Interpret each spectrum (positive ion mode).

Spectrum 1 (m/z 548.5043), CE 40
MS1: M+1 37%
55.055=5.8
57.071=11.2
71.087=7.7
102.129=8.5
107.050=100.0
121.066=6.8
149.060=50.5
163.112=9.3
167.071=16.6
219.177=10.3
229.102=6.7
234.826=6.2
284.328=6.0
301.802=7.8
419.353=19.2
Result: Likely Irganox 1076, CCCCCCCCCCCCCCCCCCOC(=O)CCc1cc(C(C)(C)C)c(O)c(C(C)(C)C)c1 or a close isomer (C35H62O3, [M+NH4]+). Likely class: Fatty Acyls. Confidence 0.80. Observed at 522 s.
Candidates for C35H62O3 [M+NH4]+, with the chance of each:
Irganox 1076, CCCCCCCCCCCCCCCCCCOC(=O)CCc1cc(C(C)(C)C)c(O)c(C(C)(C)C)c1: 0.80
something else: 0.20
Peak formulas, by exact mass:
55.055 = C4H7+
57.071 = C4H9+
71.087 = C5H11+
107.050 = C7H7O+
121.066 = C8H9O+
149.060 = C9H9O2+
163.112 = C11H15O+
167.071 = C9H11O3+
219.177 = C15H23O+
419.353 = C27H47O3+ (loss of C8H19N)

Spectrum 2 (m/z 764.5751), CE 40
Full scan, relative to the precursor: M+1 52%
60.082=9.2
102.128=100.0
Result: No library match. Formula: undetermined. By mass alone: 102.128 C6H16N+, 60.082 C3H10N+. Observed at 522 s.

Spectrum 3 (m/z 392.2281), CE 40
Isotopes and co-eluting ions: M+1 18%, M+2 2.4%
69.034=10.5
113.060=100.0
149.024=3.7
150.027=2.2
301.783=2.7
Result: Tentatively C=C(C)C(=O)OCCOCCOCCOCCOCCOC(=O)C(=C)C (C18H30O8, [M+NH4]+). Confidence 0.68. Observed at 523 s.
Candidates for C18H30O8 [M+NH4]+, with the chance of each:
C=C(C)C(=O)OCCOCCOCCOCCOCCOC(=O)C(=C)C: 0.68
something else: 0.32
Peak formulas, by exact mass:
69.034 = C4H5O+
113.060 = C6H9O2+

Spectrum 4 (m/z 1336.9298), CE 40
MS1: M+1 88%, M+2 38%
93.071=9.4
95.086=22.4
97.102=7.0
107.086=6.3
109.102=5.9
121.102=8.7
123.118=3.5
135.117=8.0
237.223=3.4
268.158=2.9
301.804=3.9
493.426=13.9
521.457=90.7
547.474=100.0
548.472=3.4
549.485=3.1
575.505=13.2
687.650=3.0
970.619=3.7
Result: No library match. Formula: undetermined. By mass alone: 135.117 C10H15+, 121.102 C9H13+, 109.102 C8H13+, 107.086 C8H11+, 97.102 C7H13+, 95.086 C7H11+, 93.071 C7H9+. Observed at 523 s.

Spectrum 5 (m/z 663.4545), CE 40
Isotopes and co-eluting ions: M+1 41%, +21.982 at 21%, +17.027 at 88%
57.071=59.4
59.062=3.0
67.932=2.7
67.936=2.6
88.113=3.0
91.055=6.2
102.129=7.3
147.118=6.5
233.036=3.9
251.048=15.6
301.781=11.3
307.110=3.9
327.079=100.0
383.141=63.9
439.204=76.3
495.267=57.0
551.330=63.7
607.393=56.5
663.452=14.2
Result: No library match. Formula: undetermined. By mass alone: 147.118 C11H15+, 102.129 C6H16N+, 91.055 C7H7+. Observed at 523 s.

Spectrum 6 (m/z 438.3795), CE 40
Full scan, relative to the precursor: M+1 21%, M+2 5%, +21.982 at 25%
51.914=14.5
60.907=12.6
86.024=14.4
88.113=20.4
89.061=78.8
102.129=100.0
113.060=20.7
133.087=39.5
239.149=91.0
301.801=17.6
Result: Tentative composition C23H52NO6+. Confidence 0.75. Observed at 524 s.
Peak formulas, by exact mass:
113.060 = C6H9O2+

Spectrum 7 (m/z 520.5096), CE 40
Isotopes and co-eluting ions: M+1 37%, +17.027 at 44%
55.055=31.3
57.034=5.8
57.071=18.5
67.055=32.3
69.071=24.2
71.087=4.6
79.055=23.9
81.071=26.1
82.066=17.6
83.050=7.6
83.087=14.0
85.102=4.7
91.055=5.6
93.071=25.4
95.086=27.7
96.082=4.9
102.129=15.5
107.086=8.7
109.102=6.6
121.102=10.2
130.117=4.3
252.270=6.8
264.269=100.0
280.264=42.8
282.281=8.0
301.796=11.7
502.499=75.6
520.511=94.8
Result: Composition C34H66NO2+; not identified further. Confidence 0.99. Observed at 524 s.
Peak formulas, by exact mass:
55.055 = C4H7+
57.034 = C3H5O+
57.071 = C4H9+
67.055 = C5H7+
69.071 = C5H9+
71.087 = C5H11+
79.055 = C6H7+
81.071 = C6H9+
82.066 = C5H8N+
83.050 = C5H7O+
83.087 = C6H11+
85.102 = C6H13+
91.055 = C7H7+
93.071 = C7H9+
95.086 = C7H11+
96.082 = C6H10N+
102.129 = C6H16N+
107.086 = C8H11+
109.102 = C8H13+
121.102 = C9H13+
252.270 = C17H34N+
282.281 = C18H36NO+
520.511 = C34H66NO2+ (precursor)

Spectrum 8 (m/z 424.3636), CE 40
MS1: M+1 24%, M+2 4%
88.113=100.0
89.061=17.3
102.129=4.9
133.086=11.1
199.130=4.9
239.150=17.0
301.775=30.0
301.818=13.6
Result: Tentative composition C22H50NO6+. Likely class: Organooxygen compounds. Confidence 0.89. Observed at 524 s.
Peak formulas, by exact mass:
239.150 = C10H23O6+ (loss of C12H27N)

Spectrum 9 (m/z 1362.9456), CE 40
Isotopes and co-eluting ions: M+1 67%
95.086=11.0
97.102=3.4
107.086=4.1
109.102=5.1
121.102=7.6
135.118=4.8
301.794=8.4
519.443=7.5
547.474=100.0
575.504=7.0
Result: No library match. Formula: undetermined. By mass alone: 121.102 C9H13+, 109.102 C8H13+, 95.086 C7H11+. Observed at 524 s.

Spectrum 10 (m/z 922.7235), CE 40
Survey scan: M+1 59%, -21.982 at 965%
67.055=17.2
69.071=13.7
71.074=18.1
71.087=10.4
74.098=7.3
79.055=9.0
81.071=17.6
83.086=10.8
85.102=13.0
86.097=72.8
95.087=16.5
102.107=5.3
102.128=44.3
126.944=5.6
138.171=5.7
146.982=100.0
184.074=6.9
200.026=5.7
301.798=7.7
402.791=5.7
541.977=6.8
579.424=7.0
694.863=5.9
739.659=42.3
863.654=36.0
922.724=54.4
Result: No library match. Formula: undetermined. Precursor loses C3H9N to 863.654. By mass alone: 102.128 C6H16N+, 95.087 C7H11+, 86.097 C5H12N+, 85.102 C6H13+, 83.086 C6H11+, 81.071 C6H9+, 79.055 C6H7+, 71.087 C5H11+, 69.071 C5H9+. Observed at 525 s.

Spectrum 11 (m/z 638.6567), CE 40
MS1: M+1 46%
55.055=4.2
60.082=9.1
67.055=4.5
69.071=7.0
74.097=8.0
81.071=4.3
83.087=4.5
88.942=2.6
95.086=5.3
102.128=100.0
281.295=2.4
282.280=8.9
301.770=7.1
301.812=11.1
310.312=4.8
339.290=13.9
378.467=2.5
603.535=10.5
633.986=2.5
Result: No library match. Ranked ion formulas (unconfirmed): C40H84N3O2+ (58% of fragment height). By mass alone: 102.128 C6H16N+, 95.086 C7H11+, 74.097 C4H12N+, 69.071 C5H9+, 60.082 C3H10N+. Observed at 525 s.

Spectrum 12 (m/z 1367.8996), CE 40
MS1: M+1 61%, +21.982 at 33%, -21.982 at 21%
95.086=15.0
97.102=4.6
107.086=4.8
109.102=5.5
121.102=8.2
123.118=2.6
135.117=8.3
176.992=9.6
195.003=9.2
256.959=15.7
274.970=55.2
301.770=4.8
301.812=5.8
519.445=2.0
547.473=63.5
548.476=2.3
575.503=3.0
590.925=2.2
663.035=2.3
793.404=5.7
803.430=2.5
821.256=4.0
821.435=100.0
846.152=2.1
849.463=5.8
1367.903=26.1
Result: Tentative composition C73H134NaO17P2+. Much of the strong signal is not assigned to this ion. Observed at 525 s.

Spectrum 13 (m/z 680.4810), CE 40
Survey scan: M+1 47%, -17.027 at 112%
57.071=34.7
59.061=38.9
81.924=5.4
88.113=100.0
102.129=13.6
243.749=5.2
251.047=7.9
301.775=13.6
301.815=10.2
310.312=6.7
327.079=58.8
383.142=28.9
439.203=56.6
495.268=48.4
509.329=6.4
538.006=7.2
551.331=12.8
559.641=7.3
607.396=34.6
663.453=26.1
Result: Tentative composition C42H67NO4P+. Confidence 0.55. Observed at 526 s.
Peak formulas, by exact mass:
57.071 = C4H9+
310.312 = C20H40NO+
495.268 = C30H40O4P+ (loss of C12H27N)
551.331 = C34H48O4P+ (loss of C8H19N)
607.396 = C38H56O4P+ (loss of C4H11N)

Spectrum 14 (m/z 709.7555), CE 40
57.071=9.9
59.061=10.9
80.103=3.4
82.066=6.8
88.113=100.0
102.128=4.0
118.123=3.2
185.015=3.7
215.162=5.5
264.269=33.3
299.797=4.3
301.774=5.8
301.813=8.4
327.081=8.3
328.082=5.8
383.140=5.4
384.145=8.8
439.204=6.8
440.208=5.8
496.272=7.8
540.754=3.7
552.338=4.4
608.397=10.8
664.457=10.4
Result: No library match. Formula: undetermined. By mass alone: 88.113 C5H14N+, 82.066 C5H8N+. The spectrum may be mixed. Observed at 526 s.

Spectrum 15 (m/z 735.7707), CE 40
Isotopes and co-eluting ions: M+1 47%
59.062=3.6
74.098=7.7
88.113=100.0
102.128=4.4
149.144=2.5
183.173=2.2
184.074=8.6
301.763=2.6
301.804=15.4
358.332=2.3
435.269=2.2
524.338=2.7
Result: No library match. Ranked ion formulas (unconfirmed): C48H99N2O2+ (35% of fragment height). By mass alone: 88.113 C5H14N+. Observed at 526 s.

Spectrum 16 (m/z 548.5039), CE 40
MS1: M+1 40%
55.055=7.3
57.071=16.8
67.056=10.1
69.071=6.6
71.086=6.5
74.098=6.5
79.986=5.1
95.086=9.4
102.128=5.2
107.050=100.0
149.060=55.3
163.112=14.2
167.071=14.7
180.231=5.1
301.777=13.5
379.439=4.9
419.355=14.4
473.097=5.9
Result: Likely Irganox 1076, CCCCCCCCCCCCCCCCCCOC(=O)CCc1cc(C(C)(C)C)c(O)c(C(C)(C)C)c1 or a close isomer (C35H62O3, [M+NH4]+). Likely class: Fatty Acyls. Confidence 0.76. Observed at 527 s.
Candidates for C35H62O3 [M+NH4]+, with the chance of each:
Irganox 1076, CCCCCCCCCCCCCCCCCCOC(=O)CCc1cc(C(C)(C)C)c(O)c(C(C)(C)C)c1: 0.76
something else: 0.24
Peak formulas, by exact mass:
55.055 = C4H7+
57.071 = C4H9+
67.056 = C5H7+
69.071 = C5H9+
71.086 = C5H11+
95.086 = C7H11+
107.050 = C7H7O+
149.060 = C9H9O2+
163.112 = C11H15O+
167.071 = C9H11O3+
419.355 = C27H47O3+ (loss of C8H19N)

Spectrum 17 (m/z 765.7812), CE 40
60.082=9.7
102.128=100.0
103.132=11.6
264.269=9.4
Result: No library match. Formula: undetermined. By mass alone: 102.128 C6H16N+, 60.082 C3H10N+. The spectrum may be mixed. Observed at 527 s.

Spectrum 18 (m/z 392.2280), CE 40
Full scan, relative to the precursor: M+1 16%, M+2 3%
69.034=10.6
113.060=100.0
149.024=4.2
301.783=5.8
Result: [M+NH4]+ of C18H30O8; a weak lead is C=C(C)C(=O)OCCOCCOCCOCCOCCOC(=O)C(=C)C or something close to it. Confidence 0.52. Observed at 527 s.
Candidates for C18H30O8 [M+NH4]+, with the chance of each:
C=C(C)C(=O)OCCOCCOCCOCCOCCOC(=O)C(=C)C: 0.37
something else: 0.63
Peak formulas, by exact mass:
69.034 = C4H5O+
113.060 = C6H9O2+
149.024 = C8H5O3+

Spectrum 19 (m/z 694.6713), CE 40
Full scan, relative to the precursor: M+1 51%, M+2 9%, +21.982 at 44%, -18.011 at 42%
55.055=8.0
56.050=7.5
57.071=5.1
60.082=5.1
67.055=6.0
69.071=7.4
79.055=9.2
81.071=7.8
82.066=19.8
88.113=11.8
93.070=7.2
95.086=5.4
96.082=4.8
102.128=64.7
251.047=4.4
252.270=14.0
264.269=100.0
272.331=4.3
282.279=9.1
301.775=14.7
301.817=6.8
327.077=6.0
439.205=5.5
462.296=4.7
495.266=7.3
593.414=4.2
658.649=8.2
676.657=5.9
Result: Composition C44H88NO4+; not identified further. Observed at 528 s.

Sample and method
Sample origin: Homo sapiens; Rickettsia parkeri
Mass spectrometer: Thermo Q Exactive HF hybrid Orbitrap
Sample: time: 4 days; strain: A549; treatment: Rickettsia parkeri infection; material: A549 cells
Title: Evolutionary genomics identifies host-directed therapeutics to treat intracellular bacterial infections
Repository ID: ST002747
